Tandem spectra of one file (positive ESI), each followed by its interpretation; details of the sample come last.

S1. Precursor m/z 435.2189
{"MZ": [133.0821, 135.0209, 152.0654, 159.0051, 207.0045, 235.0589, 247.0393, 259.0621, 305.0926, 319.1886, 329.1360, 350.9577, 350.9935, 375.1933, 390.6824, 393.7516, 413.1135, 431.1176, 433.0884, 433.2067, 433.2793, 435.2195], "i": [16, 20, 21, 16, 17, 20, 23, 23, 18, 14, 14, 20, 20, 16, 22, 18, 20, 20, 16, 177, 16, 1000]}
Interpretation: Ion formula probably C18H36NaO10+. Another ion of the same compound would help confirm this. Eluted at 176 s.

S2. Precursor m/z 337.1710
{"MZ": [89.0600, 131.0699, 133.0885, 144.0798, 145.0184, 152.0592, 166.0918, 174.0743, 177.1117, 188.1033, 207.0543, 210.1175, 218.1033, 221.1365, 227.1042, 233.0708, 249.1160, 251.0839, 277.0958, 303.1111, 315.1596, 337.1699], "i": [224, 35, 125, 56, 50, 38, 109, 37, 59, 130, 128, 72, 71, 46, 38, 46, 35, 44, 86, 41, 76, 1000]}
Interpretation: Small ions: 144.0798 C10H10N+, 89.0600 C4H9O2+. Often a marker: 89.0600 (polyethylene glycol unit); isomers are possible. Eluted at 183 s.

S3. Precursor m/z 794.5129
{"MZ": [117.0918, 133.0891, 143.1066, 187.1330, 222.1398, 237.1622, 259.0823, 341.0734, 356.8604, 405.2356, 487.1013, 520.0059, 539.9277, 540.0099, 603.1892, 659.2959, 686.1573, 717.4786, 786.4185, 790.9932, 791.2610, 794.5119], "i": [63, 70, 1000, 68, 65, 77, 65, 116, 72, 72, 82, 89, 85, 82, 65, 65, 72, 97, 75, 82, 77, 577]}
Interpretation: Small ions: 117.0918 C6H13O2+. Eluted at 269 s.

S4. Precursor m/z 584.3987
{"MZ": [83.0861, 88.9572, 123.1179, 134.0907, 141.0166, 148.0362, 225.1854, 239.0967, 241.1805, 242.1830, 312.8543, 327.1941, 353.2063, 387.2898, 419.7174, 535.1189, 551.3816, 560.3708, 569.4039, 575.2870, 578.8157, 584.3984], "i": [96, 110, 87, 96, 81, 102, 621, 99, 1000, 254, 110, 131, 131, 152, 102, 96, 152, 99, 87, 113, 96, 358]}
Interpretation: Small ions: 83.0861 C6H11+. Eluted at 284 s.

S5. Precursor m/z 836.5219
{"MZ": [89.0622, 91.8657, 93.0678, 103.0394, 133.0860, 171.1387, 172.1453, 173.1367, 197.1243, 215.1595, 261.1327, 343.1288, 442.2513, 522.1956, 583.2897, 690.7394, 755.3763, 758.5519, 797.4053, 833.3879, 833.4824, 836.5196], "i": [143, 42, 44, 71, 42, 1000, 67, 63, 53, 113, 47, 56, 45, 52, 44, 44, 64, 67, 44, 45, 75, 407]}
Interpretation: Small ions: 171.1387 C10H19O2+, 103.0394 C4H7O3+. Eluted at 306 s.

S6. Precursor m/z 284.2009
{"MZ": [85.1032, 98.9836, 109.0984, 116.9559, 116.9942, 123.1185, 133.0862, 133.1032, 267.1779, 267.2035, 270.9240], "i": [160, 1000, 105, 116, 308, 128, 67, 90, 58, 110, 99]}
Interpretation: Ion formula probably C19H26NO+. This scan alone may not settle the call. Some main peaks are unassigned, so the spectrum may be mixed. Eluted at 310 s.

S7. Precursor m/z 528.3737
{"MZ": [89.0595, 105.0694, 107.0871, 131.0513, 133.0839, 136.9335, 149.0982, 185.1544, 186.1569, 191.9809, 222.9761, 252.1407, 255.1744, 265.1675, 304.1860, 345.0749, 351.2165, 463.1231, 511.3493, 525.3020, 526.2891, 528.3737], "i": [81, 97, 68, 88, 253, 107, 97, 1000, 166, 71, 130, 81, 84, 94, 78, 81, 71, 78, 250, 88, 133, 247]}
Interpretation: Small ions: 105.0694 C8H9+, 89.0595 C4H9O2+. Eluted at 318 s.

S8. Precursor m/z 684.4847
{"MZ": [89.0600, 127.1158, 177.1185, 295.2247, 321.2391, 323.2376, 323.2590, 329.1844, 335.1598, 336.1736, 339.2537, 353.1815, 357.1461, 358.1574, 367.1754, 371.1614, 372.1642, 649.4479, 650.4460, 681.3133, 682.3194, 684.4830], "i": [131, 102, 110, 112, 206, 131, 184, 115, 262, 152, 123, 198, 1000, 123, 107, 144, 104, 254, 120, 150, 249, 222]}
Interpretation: Mass differences fit H2O + NH3 to 649.4479. Small ions: 89.0600 C4H9O2+. Eluted at 322 s.

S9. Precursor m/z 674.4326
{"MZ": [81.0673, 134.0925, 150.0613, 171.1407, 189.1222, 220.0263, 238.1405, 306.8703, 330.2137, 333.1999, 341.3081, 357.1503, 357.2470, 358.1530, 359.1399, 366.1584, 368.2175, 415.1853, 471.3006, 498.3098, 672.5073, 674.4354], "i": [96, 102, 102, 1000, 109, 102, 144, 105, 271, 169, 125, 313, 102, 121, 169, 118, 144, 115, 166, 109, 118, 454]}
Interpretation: Ion formula probably C31H64NO14+. This scan alone may not settle the call. Eluted at 323 s.

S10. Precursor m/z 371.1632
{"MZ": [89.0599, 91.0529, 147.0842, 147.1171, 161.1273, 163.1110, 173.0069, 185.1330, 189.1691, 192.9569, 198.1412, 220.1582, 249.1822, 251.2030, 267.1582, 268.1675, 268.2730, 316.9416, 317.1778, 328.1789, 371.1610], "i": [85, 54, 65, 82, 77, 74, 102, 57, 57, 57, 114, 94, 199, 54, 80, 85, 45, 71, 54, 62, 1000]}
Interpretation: Small ions: 147.1171 C11H15+, 89.0599 C4H9O2+. Often a marker: 89.0599 (polyethylene glycol unit); isomers are possible. Eluted at 349 s.

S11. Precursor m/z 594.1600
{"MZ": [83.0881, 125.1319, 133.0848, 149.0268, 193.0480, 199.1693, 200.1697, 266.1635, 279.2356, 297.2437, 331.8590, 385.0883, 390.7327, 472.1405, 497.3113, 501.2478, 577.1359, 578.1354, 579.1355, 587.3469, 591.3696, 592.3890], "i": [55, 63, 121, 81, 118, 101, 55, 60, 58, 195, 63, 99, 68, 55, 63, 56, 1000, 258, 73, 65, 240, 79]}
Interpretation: Ranked ion formulas (unconfirmed): C27H34BrFN3O6+, score 0.15. Small ions: 125.1319 C9H17+. Eluted at 362 s.

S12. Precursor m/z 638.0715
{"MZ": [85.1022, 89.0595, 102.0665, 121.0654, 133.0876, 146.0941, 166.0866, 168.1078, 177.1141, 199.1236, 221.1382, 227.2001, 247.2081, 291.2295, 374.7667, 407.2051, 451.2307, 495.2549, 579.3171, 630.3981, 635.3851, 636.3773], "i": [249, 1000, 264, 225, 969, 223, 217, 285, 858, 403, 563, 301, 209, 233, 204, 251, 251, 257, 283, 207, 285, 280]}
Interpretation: Small ions: 121.0654 C8H9O+, 89.0595 C4H9O2+. Often a marker: 89.0595 (polyethylene glycol unit); isomers are possible. Eluted at 367 s.

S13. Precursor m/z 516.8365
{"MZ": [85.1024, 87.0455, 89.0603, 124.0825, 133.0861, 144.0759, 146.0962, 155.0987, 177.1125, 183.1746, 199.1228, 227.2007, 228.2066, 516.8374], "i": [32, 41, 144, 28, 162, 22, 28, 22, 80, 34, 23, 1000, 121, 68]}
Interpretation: Small ions: 89.0603 C4H9O2+. Eluted at 370 s.

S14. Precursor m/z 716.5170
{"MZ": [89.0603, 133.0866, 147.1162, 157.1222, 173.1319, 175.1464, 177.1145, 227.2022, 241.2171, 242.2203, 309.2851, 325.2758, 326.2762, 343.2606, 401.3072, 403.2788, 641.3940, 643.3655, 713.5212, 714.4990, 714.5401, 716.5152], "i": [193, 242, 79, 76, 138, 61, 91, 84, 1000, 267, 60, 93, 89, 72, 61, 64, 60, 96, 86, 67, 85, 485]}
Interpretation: Small ions: 173.1319 C13H17+, 157.1222 C9H17O2+, 147.1162 C11H15+, 89.0603 C4H9O2+. Often a marker: 89.0603 (polyethylene glycol unit); isomers are possible. Eluted at 392 s.

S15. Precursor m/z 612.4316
{"MZ": [85.1038, 87.0468, 89.0592, 133.0873, 143.1066, 171.1380, 172.1417, 227.2031, 256.1665, 261.1243, 299.2552, 352.2554, 359.2728, 435.3203, 492.2936, 508.3392, 551.3221, 609.3807, 609.8635, 610.3100, 610.4013, 612.4319], "i": [51, 69, 69, 95, 501, 1000, 68, 158, 48, 60, 114, 68, 69, 66, 48, 51, 87, 222, 54, 69, 127, 682], "label": ["", "", "C4H9O2+", "", "C8H15O2+", "C10H19O2+", "", "", "", "", "", "", "", "", "", "", "", "", "", "", "", "C30H62NO11+ precursor"]}
Interpretation: Ion formula probably C30H62NO11+. Confidence 0.57. Eluted at 397 s.

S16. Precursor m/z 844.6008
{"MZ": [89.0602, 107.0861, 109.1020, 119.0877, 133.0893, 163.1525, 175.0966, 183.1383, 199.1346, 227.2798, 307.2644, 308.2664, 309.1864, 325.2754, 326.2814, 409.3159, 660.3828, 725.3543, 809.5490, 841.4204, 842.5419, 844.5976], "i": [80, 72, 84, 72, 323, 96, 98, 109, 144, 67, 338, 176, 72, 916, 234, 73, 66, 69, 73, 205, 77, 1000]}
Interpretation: Small ions: 109.1020 C8H13+, 107.0861 C8H11+, 89.0602 C4H9O2+. Eluted at 398 s.

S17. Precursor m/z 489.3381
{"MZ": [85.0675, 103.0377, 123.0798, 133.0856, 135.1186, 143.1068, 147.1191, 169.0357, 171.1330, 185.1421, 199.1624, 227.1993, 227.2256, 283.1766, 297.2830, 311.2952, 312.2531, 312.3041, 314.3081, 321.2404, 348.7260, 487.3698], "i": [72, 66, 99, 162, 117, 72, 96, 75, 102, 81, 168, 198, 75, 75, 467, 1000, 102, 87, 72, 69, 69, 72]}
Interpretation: Small ions: 143.1068 C8H15O2+. Eluted at 473 s.

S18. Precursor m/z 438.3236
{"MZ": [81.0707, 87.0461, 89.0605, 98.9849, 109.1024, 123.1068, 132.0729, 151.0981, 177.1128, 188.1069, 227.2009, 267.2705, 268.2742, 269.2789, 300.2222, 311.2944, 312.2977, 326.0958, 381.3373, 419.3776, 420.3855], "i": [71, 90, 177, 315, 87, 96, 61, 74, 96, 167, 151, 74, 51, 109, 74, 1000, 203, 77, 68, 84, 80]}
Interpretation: Small ions: 89.0605 C4H9O2+, 81.0707 C6H9+. Often a marker: 89.0605 (polyethylene glycol unit); isomers are possible. Eluted at 477 s.

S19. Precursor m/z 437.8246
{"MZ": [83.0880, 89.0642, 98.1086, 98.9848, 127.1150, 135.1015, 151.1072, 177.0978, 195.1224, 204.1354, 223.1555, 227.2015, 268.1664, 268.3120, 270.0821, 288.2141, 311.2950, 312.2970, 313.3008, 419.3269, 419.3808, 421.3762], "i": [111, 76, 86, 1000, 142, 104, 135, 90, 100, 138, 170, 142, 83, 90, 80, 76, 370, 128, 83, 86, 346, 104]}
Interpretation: Small ions: 151.1072 C5H15N2O3+, 135.1015 C6H15O3+. Eluted at 478 s.

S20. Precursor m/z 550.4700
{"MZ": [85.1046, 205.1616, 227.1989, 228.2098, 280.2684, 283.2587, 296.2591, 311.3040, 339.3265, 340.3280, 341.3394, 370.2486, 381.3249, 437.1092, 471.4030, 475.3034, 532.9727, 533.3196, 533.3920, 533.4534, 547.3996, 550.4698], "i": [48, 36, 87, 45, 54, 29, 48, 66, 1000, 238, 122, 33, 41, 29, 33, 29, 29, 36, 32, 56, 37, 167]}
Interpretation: Ion formula probably C30H64NO7+. This scan alone may not settle the call. Some main peaks are unassigned, so the spectrum may be mixed. Eluted at 520 s.

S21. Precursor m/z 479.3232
{"MZ": [87.0451, 98.9835, 116.9980, 117.1001, 199.1695, 224.1285, 267.1700, 361.3798, 365.1563, 435.3735, 436.3694, 464.4878, 465.3774, 479.3172], "i": [100, 1000, 118, 57, 43, 41, 138, 39, 46, 136, 77, 39, 89, 70], "label": ["", "", "", "", "C12H23O2+", "C12H18NO3+", "", "", "", "", "", "", "", ""]}
Interpretation: Ion formula probably C28H44N2NaO3+. Another ion of the same compound would help confirm this. Confidence 0.87. Eluted at 536 s.

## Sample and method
Organism: Homo sapiens
Mass spectrometer: maXis impact HD
Study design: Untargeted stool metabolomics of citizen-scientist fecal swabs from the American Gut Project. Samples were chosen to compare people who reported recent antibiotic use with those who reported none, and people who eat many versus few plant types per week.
Extract: 90% ethanol-water
Method: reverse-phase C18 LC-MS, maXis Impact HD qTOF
Material: stool (fecal swab)
Project: American Gut Phase 1 - Metabolomics
Accession: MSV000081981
